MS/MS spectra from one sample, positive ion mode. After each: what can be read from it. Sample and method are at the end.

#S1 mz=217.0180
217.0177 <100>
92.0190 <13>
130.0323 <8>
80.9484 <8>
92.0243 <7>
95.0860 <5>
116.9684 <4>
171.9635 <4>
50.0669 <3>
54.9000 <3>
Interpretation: By mass alone: 92.0243 C4H2N3+. No confident formula. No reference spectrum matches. Observed at 4.5 min.

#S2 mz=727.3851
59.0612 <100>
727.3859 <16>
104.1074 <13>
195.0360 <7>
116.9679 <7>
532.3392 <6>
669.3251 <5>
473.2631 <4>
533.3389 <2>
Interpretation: Ion formula probably C36H61N2O9P2+. Another ion of the same compound would help confirm this. Observed at 4.5 min.
Peak assignments: 59.0612 = C2H7N2+; 104.1074 = C5H14NO+; 727.3859 = C36H61N2O9P2+ precursor

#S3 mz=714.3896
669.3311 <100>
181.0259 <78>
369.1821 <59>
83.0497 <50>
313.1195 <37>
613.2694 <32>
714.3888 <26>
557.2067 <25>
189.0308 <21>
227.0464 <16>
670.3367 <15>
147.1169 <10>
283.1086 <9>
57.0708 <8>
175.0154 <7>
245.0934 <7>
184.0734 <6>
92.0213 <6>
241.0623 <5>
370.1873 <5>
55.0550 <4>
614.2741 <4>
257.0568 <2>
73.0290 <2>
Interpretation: By mass alone: 147.1169 C11H15+, 83.0497 C5H7O+. No confident formula. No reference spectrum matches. Observed at 4.5 min.

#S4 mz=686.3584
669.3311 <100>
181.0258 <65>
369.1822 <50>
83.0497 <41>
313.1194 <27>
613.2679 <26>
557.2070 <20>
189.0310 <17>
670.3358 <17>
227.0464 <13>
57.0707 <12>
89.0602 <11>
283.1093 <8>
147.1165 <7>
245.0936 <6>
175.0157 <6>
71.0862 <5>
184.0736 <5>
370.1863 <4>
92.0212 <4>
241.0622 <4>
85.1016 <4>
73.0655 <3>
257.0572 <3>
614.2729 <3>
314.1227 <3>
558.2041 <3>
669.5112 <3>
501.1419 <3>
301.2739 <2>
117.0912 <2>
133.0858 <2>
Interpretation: Ion C34H58NO9P2+, likely [M+NH4]+ of C34H54O9P2; structure open. Observed at 4.5 min.

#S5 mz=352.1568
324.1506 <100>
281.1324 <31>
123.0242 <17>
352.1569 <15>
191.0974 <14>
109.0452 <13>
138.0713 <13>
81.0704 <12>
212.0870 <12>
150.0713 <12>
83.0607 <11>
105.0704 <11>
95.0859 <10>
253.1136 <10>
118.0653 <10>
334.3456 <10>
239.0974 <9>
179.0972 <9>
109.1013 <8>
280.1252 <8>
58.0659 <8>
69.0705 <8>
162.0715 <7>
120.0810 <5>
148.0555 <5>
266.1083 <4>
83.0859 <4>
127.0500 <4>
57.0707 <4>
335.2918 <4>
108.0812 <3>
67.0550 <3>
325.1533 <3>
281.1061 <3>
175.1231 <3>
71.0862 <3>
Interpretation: By mass alone: 118.0653 C8H8N+, 109.1013 C8H13+, 105.0704 C8H9+, 95.0859 C7H11+, 83.0607 C4H7N2+, 81.0704 C6H9+, 69.0705 C5H9+. No confident formula. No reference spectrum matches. Observed at 4.4 min.

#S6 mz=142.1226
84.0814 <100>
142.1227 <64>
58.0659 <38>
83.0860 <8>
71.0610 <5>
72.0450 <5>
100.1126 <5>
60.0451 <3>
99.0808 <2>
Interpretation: Ion C8H16NO+, likely [M+H]+ of C8H15NO; structure open. Observed at 4.5 min.
Peak assignments: 58.0659 = C3H8N+ (C5H8O lost); 72.0450 = C3H6NO+ (C5H10 lost); 83.0860 = C6H11+ (C2H5NO lost); 84.0814 = C5H10N+ (C3H6O lost); 100.1126 = C6H14N+ (C2H2O lost); 142.1227 = C8H16NO+ precursor

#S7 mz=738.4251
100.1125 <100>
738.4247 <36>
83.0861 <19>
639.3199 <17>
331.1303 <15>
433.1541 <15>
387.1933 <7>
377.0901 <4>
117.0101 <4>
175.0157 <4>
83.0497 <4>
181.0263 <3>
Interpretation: By mass alone: 100.1125 C6H14N+, 83.0861 C6H11+. No confident formula. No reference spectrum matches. Observed at 4.4 min.

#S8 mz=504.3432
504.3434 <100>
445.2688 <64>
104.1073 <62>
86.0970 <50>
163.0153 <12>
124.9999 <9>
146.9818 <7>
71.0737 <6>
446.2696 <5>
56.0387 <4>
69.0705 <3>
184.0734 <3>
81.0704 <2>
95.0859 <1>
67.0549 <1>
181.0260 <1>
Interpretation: Likely the lipid LPC O-16:0 (C24H52NO6P, [M+Na]+). Another ion of the same compound would help confirm this. Observed at 4.4 min.
Peak assignments: 69.0705 = C5H9+; 86.0970 = C5H12N+; 104.1073 = C5H14NO+; 146.9818 = C2H5NaO4P+; 445.2688 = C21H43NaO6P+ (C3H9N lost); 504.3434 = C24H52NNaO6P+ precursor

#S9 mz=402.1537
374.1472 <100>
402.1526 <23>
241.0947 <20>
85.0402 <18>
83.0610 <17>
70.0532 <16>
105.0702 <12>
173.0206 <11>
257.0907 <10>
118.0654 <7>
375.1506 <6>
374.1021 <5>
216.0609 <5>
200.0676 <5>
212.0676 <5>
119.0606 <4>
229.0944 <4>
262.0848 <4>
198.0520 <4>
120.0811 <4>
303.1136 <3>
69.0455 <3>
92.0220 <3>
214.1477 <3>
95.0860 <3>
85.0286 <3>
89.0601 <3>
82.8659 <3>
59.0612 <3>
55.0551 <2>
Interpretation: By mass alone: 118.0654 C8H8N+, 105.0702 C8H9+, 85.0402 C3H5N2O+, 83.0610 C4H7N2+. No confident formula. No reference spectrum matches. Observed at 4.4 min.

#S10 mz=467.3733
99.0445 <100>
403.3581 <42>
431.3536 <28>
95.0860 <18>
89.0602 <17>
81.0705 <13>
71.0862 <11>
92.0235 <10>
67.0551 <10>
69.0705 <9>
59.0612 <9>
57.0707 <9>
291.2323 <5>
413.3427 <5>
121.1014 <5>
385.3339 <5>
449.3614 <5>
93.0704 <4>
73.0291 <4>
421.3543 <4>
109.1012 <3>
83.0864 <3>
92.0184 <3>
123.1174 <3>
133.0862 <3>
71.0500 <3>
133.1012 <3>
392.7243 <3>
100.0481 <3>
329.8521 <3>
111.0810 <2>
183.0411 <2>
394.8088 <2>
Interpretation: Ion formula probably C28H51O5+. This scan alone may not settle the call. Observed at 4.5 min.
Peak assignments: 57.0707 = C4H9+; 67.0551 = C5H7+; 69.0705 = C5H9+; 71.0862 = C5H11+; 73.0291 = C3H5O2+; 81.0705 = C6H9+; 93.0704 = C7H9+; 95.0860 = C7H11+; 99.0445 = C5H7O2+; 121.1014 = C9H13+; 291.2323 = C19H31O2+; 403.3581 = C27H47O2+ (CH2O2 + H2O lost); 413.3427 = C28H45O2+ (3 H2O lost); 431.3536 = C28H47O3+ (2 H2O lost)

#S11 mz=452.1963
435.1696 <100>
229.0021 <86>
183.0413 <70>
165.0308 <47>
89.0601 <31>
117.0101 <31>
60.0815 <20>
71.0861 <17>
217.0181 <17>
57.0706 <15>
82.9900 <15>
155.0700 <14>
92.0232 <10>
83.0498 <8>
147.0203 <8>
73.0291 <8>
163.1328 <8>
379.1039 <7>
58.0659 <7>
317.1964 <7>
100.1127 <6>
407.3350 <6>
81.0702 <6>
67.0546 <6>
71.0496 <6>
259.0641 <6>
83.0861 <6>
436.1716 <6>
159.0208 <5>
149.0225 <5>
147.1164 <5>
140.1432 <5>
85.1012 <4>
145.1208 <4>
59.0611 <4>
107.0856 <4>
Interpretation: Ion formula probably C19H36NO7P2+. This scan alone may not settle the call. Observed at 4.5 min.
Peak assignments: 57.0706 = C4H9+; 67.0546 = C5H7+; 71.0496 = C4H7O+; 71.0861 = C5H11+; 73.0291 = C3H5O2+; 81.0702 = C6H9+; 82.9900 = H4O3P+; 83.0498 = C5H7O+; 83.0861 = C6H11+; 85.1012 = C6H13+; 89.0601 = C4H9O2+; 147.0203 = C5H8O3P+; 147.1164 = C11H15+; 155.0700 = C8H11O3+; 159.0208 = C6H8O3P+; 163.1328 = C8H19O3+; 165.0308 = C5H10O4P+; 217.0181 = C8H11O3P2+; 435.1696 = C19H33O7P2+ (NH3 lost)

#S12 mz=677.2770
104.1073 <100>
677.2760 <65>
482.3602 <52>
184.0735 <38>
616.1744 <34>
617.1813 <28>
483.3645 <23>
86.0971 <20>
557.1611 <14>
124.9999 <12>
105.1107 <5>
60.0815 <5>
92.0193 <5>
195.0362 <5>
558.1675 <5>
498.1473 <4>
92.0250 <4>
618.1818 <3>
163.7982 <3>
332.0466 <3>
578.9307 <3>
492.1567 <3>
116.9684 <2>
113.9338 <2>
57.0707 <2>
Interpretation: By mass alone: 104.1073 C5H14NO+, 86.0971 C5H12N+, 60.0815 C3H10N+. Possible markers: 104.1073 (choline). No confident formula. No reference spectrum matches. Observed at 4.4 min.

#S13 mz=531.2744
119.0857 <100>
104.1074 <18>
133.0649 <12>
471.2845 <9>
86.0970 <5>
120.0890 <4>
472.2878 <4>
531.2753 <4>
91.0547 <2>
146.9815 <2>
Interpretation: By mass alone: 119.0857 C9H11+, 104.1074 C5H14NO+. Possible markers: 104.1074 (choline). Candidate ion formulas, none certain: C25H43N2O8S+ 0.10. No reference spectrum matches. Observed at 4.5 min.

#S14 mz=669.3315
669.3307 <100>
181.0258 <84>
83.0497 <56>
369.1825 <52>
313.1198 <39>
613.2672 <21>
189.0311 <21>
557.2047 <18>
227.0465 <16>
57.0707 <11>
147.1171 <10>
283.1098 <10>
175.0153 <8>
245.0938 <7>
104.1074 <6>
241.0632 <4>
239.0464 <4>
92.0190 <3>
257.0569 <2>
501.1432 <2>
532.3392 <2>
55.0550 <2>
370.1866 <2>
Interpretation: Ion C34H55O9P2+, likely [M+H]+ of C34H54O9P2; structure open. Observed at 4.5 min.
Peak assignments: 57.0707 = C4H9+; 83.0497 = C5H7O+; 147.1171 = C11H15+; 175.0153 = C6H8O4P+; 181.0258 = C5H10O5P+; 189.0311 = C7H10O4P+; 241.0632 = C11H14O4P+; 245.0938 = C11H18O4P+; 283.1098 = C14H20O4P+; 313.1198 = C15H22O5P+; 369.1825 = C19H30O5P+; 669.3307 = C34H55O9P2+ precursor
Possible structures for C34H54O9P2 [M+H]+ (probability): COP(=O)(OCC1(CO)COP(=O)(Oc2ccc(C(C)(C)C)cc2C(C)(C)C)OC1)Oc1ccc(C(C)(C)C)cc1C(C)(C)C (in silico): 0.19; not listed: 0.81

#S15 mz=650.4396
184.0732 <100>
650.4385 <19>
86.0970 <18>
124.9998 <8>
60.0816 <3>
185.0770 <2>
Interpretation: Likely the lipid PC 25:1;O (C33H65NO9P, [M]+). Observed at 4.5 min.
Peak assignments: 86.0970 = C5H12N+; 124.9998 = C2H6O4P+; 184.0732 = C5H15NO4P+; 650.4385 = C33H65NO9P+ precursor

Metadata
Organism or sample type: Homo sapiens
Instrument: Q-Exactive MS
Study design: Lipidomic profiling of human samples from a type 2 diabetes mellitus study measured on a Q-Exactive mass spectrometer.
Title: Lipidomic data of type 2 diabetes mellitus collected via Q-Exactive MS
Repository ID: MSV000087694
